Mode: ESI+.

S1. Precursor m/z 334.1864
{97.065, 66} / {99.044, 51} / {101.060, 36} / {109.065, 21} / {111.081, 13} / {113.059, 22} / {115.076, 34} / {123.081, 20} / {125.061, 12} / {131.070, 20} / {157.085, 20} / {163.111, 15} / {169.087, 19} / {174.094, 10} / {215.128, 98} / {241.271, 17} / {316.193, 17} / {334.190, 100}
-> Best ion formula, uncertain: C15H28NO7+. This scan alone may not settle the call. Elutes at 13.6 min.

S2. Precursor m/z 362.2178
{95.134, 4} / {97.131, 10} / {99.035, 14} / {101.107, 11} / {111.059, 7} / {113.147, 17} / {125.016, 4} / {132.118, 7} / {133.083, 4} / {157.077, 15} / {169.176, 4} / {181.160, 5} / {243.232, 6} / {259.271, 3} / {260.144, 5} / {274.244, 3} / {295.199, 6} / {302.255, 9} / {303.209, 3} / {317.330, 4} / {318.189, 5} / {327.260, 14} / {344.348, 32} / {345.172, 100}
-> Composition C17H32NO7+; not identified further. This scan alone may not settle the call. Elutes at 13.7 min.

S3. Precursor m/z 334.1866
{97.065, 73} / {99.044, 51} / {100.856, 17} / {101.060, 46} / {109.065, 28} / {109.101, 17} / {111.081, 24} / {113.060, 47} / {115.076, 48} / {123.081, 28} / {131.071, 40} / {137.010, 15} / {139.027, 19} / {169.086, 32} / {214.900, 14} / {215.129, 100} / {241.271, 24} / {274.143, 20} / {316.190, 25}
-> Likely formula C15H24O7 ([M+NH4]+, ion C15H28NO7+). This scan alone may not settle the call. Elutes at 13.8 min.

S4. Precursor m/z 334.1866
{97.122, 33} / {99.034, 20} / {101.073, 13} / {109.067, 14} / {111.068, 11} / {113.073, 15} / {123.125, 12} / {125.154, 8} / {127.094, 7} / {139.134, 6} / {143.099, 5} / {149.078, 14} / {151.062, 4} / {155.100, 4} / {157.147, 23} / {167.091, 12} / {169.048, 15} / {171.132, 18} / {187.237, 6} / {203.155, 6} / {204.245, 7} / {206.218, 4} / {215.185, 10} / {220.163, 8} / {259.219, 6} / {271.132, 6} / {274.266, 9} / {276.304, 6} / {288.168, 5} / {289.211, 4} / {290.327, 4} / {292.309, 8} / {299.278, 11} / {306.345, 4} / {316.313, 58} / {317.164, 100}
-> Best ion formula, uncertain: C15H28NO7+. This scan alone may not settle the call. Elutes at 13.8 min.

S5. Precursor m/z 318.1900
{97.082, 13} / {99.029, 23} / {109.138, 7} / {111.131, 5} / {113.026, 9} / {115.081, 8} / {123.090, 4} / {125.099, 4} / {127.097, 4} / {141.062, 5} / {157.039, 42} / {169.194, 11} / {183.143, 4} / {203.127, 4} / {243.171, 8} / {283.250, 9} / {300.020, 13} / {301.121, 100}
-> Composition C15H28NO6+; not identified further. This scan alone may not settle the call. Much of the strong signal is not assigned to this ion. Elutes at 13.8 min.

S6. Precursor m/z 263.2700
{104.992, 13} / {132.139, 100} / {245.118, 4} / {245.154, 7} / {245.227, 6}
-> Best ion formula, uncertain: C14H35N2O2+. Elutes at 13.8 min.

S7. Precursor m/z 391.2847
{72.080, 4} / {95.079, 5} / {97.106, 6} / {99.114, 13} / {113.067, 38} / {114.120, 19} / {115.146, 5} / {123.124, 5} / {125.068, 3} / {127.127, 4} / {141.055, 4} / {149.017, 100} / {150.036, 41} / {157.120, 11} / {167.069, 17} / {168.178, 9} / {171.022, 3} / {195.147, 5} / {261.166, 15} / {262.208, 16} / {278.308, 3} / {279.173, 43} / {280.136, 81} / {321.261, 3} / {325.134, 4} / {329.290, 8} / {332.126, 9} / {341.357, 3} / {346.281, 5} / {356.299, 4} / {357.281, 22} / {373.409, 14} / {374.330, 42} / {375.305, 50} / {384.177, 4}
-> Best ion formula, uncertain: C24H39O4+. This scan alone may not settle the call. Much of the strong signal is not assigned to this ion. Elutes at 13.9 min.

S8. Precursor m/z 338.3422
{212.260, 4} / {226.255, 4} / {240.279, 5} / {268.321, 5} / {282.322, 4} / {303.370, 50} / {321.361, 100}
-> Composition C22H44NO+; not identified further. This scan alone may not settle the call. Much of the strong signal is not assigned to this ion. Elutes at 13.9 min.

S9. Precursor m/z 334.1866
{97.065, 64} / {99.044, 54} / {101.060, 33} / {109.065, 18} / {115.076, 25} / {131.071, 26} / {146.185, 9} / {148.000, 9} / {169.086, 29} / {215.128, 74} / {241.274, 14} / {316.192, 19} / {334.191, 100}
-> Best ion formula, uncertain: C15H28NO7+. This scan alone may not settle the call. Elutes at 13.9 min.

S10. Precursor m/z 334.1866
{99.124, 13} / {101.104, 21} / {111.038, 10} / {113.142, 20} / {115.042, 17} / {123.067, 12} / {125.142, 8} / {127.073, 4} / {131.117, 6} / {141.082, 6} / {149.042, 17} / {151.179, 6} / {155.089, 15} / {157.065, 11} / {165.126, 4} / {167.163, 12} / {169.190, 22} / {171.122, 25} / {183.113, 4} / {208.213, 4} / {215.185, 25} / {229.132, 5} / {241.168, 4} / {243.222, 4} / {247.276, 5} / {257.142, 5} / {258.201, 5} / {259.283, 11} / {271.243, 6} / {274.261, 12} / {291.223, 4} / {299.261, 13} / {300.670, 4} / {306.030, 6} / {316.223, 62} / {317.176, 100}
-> Best ion formula, uncertain: C15H28NO7+. This scan alone may not settle the call. Elutes at 13.9 min.

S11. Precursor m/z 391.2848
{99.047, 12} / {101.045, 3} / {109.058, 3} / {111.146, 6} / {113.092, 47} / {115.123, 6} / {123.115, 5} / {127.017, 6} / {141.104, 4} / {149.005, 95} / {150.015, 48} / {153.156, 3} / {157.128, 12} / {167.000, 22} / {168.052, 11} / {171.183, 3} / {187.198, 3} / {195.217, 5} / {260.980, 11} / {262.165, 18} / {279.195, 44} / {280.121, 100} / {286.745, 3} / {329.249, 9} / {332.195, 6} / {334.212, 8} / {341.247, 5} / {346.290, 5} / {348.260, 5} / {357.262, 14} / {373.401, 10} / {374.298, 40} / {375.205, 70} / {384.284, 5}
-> Best ion formula, uncertain: C24H39O4+. Much of the strong signal is not assigned to this ion. Elutes at 14.0 min.

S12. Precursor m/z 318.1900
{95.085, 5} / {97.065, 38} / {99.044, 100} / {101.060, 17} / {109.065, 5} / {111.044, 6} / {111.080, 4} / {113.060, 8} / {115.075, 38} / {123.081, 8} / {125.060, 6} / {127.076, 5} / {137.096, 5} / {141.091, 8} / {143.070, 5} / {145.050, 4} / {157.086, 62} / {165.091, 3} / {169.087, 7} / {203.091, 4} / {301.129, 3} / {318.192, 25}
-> Likely formula C15H24O6 ([M+NH4]+, ion C15H28NO6+). Elutes at 14.0 min.
Possible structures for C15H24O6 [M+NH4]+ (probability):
- CC=COC1C(C2COC(C)(C)O2)OC2OC(C)(C)OC21, p=11%
- something else, p=89%

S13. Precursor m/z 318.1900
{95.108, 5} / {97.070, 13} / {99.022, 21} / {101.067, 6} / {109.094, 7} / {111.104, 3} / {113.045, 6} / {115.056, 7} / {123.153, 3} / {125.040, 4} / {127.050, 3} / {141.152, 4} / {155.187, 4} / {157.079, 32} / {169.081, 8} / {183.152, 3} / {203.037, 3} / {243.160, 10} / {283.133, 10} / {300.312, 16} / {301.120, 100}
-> Composition C15H28NO6+; not identified further. This scan alone may not settle the call. Much of the strong signal is not assigned to this ion. Elutes at 14.0 min.

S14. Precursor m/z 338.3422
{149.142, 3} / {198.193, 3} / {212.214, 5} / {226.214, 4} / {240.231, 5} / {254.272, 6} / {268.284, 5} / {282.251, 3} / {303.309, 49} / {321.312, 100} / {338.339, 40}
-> Composition C22H44NO+; not identified further. This scan alone may not settle the call. Elutes at 14.0 min.

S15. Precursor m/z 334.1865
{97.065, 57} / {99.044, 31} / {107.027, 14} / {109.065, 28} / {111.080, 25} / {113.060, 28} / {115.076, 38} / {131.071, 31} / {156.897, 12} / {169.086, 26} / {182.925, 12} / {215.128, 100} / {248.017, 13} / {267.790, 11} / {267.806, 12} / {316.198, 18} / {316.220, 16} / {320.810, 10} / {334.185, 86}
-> Best ion formula, uncertain: C15H28NO7+. This scan alone may not settle the call. Elutes at 14.1 min.

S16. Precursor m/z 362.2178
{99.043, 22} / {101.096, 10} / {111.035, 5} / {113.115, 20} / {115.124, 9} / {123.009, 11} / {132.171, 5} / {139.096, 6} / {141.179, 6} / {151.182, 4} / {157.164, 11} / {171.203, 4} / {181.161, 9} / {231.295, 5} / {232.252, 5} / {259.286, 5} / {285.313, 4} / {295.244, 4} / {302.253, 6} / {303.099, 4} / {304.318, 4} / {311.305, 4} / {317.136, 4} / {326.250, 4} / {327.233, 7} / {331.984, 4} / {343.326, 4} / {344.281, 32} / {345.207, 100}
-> Composition C17H32NO7+; not identified further. This scan alone may not settle the call. Elutes at 14.1 min.

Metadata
Organism: Homo sapiens
Mass spectrometer: LTQ Velos ETD
Material: blood plasma
Clinical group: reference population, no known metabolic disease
Method: LC-MS/MS lipidomics positive mode
Data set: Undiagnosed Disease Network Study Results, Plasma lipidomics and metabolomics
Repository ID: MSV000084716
